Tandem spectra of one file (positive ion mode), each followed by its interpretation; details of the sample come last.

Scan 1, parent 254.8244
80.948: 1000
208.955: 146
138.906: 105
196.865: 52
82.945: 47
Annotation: Likely inorganic or metal-containing ion. Confidence 0.80. Retention time: 40 s.

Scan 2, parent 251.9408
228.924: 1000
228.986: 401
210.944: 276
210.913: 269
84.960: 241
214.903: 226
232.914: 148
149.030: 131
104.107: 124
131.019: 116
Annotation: Likely inorganic or metal-containing ion. Confidence 0.65. Retention time: 47 s.

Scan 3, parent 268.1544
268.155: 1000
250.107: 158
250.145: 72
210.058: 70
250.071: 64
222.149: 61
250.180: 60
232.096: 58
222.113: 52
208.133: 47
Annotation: Composition C14H22NO4+; not identified further. Confidence 0.94. Retention time: 159 s.
Assigned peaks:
- m/z 268.155 precursor
- m/z 250.145 C14H20NO3+
- m/z 222.149 C13H20NO2+
- m/z 222.113 C12H16NO3+
- m/z 208.133 C12H18NO2+

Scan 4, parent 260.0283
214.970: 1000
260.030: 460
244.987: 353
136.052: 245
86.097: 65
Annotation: Ion formula probably C10H15BrNO2+. Confidence 0.85. Retention time: 103 s.
Assigned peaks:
- m/z 260.030 precursor
- m/z 214.970 C8H8BrO2+
- m/z 136.052 C8H8O2+•
- m/z 86.097 C5H12N+

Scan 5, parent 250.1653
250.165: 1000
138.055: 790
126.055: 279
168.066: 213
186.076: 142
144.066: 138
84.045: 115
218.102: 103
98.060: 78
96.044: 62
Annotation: No formula scored well. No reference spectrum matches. Retention time: 54 s.

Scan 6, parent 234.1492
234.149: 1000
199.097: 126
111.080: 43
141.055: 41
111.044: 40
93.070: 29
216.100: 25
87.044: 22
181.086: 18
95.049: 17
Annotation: Composition C14H20NO2+; not identified further. Retention time: 145 s.

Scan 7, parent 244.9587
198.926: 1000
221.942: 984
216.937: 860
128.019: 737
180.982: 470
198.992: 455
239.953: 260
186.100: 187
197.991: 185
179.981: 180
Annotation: Likely inorganic or metal-containing ion. This scan alone may not settle the call. Confidence 0.76. Retention time: 46 s.

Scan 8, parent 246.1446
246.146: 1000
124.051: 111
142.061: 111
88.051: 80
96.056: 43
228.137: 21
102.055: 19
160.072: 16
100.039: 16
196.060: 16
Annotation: Ranked ion formulas (unconfirmed): C10H20N3O4+, score 0.88. Top candidate: [M+H]+ of C10H19N3O4. Assuming C10H20N3O4+: fragments: 160.072 C5H10N3O3+, 142.061 C5H8N3O2+, 124.051 C5H6N3O+, 102.055 C4H8NO2+, 100.039 C4H6NO2+, 96.056 C4H6N3+. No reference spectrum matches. Retention time: 140 s.

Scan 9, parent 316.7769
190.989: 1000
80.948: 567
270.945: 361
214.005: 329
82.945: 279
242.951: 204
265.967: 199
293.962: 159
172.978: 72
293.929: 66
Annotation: Likely inorganic or metal-containing ion. Confidence 0.65. Retention time: 44 s.

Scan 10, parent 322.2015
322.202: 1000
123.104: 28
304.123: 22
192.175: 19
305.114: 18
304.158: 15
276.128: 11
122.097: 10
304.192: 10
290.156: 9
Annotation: Ion formula probably C18H28NO4+. Retention time: 144 s.

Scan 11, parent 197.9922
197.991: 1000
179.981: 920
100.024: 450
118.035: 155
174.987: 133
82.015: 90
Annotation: Mass differences fit H2O to 179.981, SO3 to 118.035. No formula scored well. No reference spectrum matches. Retention time: 51 s.

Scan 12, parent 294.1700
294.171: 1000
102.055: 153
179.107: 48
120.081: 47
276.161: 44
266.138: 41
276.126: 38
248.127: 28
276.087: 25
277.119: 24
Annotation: Ion formula probably C16H24NO4+. Confidence 0.89. Retention time: 163 s.
Assigned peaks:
- m/z 294.171 precursor
- m/z 266.138 C14H20NO4+
- m/z 179.107 C11H15O2+
- m/z 120.081 C8H10N+
- m/z 102.055 C4H8NO2+

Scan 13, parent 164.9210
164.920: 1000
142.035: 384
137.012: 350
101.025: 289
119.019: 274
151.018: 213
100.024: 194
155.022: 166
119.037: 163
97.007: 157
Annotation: No formula scored well. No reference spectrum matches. Retention time: 48 s.

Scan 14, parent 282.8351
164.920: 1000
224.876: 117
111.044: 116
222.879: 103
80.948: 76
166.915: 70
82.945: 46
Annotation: Likely inorganic or metal-containing ion. Confidence 0.80. Retention time: 43 s.

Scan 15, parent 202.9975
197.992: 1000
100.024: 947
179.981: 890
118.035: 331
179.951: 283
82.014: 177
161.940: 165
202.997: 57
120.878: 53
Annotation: Probably not a sample metabolite as such: magnesium adduct ion, MgC4H7N2O4S+. Confidence 0.50. Retention time: 45 s.

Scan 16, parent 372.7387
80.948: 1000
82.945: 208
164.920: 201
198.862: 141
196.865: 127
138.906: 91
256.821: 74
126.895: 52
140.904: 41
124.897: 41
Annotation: Likely inorganic or metal-containing ion. Confidence 0.80. Retention time: 44 s.

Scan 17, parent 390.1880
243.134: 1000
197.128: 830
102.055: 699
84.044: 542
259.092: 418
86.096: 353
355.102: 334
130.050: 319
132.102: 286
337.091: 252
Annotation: Small ions: 132.102 C6H14NO2+, 130.050 C5H8NO3+, 102.055 C4H8NO2+, 86.096 C5H12N+, 84.044 C4H6NO+. Often a marker: 86.096 (leucine or isoleucine immonium), 84.044 (glutamate or glutamine fragment); isomers are possible. No formula scored well. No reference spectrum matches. Retention time: 158 s.

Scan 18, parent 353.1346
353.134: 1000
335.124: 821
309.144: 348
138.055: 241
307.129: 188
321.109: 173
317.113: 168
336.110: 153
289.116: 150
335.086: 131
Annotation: Composition C16H21N2O7+; not identified further. This scan alone may not settle the call. Confidence 0.96. Retention time: 129 s.
Assigned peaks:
- m/z 353.134 precursor
- m/z 335.124 C16H19N2O6+
- m/z 317.113 C16H17N2O5+
- m/z 309.144 C15H21N2O5+
- m/z 307.129 C15H19N2O5+
- m/z 289.116 C12H19NO7+•
- m/z 138.055 C7H8NO2+

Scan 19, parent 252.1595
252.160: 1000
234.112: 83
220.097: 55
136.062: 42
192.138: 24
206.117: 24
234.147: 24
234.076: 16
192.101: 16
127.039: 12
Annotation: Ion formula probably C14H22NO3+. Retention time: 78 s.

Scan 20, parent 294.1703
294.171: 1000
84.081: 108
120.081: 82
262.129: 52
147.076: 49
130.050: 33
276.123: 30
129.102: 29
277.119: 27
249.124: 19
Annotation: Ion formula probably C16H24NO4+. Confidence 0.80. Retention time: 77 s.
Assigned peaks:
- m/z 294.171 precursor
- m/z 130.050 C5H8NO3+
- m/z 120.081 C8H10N+
- m/z 84.081 C5H10N+

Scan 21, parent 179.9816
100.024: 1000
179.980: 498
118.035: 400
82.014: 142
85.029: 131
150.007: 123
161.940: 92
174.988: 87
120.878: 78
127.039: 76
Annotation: Mass differences fit SO3 to 100.024. No formula scored well. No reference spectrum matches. Retention time: 47 s.

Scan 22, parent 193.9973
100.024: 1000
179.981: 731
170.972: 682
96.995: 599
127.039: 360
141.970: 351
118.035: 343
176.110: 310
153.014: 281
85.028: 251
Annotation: Small ions: 127.039 C6H7O3+. No formula scored well. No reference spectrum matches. Retention time: 51 s.

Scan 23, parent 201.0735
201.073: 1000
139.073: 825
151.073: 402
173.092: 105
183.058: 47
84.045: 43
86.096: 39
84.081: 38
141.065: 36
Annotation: C7H14NaO5+; most likely C7H14O5 as [M+Na]+. No structure assigned. Confidence 0.86. Retention time: 56 s.
Assigned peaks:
- m/z 201.073 precursor
- m/z 139.073 C6H12NaO2+

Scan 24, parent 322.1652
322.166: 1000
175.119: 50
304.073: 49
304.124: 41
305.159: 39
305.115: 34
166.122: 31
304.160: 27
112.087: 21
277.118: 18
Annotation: Ion formula probably C17H24NO5+. Retention time: 103 s.

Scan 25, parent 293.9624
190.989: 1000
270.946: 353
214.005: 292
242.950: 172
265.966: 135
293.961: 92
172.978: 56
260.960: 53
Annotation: Likely inorganic or metal-containing ion. Confidence 0.80. Retention time: 49 s.

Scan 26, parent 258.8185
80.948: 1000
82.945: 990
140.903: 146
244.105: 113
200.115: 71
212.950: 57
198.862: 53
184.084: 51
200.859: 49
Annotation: Likely inorganic or metal-containing ion. Confidence 0.80. Retention time: 41 s.

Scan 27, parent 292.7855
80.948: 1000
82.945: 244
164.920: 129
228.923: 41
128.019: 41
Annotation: Likely inorganic or metal-containing ion. Confidence 0.80. Retention time: 45 s.

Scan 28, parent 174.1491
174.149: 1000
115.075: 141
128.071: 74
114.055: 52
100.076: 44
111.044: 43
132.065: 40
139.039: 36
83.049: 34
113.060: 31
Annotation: Composition C9H20NO2+; not identified further. Retention time: 67 s.

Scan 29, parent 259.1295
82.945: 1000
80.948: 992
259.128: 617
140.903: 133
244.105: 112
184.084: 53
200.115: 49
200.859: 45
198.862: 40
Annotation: Ion formula probably C11H19N2O5+. This scan alone may not settle the call. Some main peaks are unassigned, so the spectrum may be mixed. Retention time: 42 s.

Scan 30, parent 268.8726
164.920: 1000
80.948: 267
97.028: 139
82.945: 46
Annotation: Likely inorganic or metal-containing ion. Confidence 0.80. Retention time: 45 s.

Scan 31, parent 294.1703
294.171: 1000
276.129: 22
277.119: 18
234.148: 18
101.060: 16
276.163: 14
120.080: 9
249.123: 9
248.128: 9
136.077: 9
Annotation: Ion formula probably C16H24NO4+. Confidence 0.81. Retention time: 124 s.
Assigned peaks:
- m/z 294.171 precursor
- m/z 248.128 C14H18NO3+
- m/z 136.077 C8H10NO+
- m/z 120.080 C8H10N+
- m/z 101.060 C5H9O2+

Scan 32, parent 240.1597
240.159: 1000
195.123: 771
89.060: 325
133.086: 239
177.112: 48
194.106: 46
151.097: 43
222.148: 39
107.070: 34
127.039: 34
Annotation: Ion formula probably C13H22NO3+. The call may need more than this one scan. Retention time: 100 s.

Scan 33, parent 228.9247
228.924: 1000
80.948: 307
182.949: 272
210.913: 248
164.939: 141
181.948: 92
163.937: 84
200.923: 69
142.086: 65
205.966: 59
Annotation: Likely inorganic or metal-containing ion. Confidence 0.80. Retention time: 46 s.

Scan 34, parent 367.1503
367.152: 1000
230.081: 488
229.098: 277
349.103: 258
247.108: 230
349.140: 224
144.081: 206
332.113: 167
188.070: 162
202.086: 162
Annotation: [M+H]+ of C17H22N2O7; best candidate, uncertain: Tryptophan 2-C-mannoside, NC(Cc1c(C2OC(CO)C(O)C(O)C2O)[nH]c2ccccc12)C(=O)O. Confidence 0.59. Retention time: 87 s.
Assigned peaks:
- m/z 367.152 precursor
- m/z 349.140 C17H21N2O6+
- m/z 332.113 C17H18NO6+
- m/z 247.108 C13H15N2O3+
- m/z 230.081 C13H12NO3+
- m/z 229.098 C13H13N2O2+
- m/z 202.086 C12H12NO2+
- m/z 188.070 C11H10NO2+
- m/z 144.081 C10H10N+
Candidates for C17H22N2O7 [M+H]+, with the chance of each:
- Tryptophan 2-C-mannoside, NC(Cc1c(C2OC(CO)C(O)C(O)C2O)[nH]c2ccccc12)C(=O)O (59%)
- O=C(O)C1Cc2c([nH]c3ccccc23)C(C(O)C(O)C(O)C(O)CO)N1 (10%)
- 1-beta-D-Glucopyranosyl-L-tryptophan, NC(Cc1cn(C2OC(CO)C(O)C(O)C2O)c2ccccc12)C(=O)O (6%)
- none of these (25%)

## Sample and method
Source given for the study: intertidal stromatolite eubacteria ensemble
Acquired on: Q Exactive
Site: S9
Material: pool water (dissolved organic matter)
Setting: marine water
Extract: methanol (100%)
Method: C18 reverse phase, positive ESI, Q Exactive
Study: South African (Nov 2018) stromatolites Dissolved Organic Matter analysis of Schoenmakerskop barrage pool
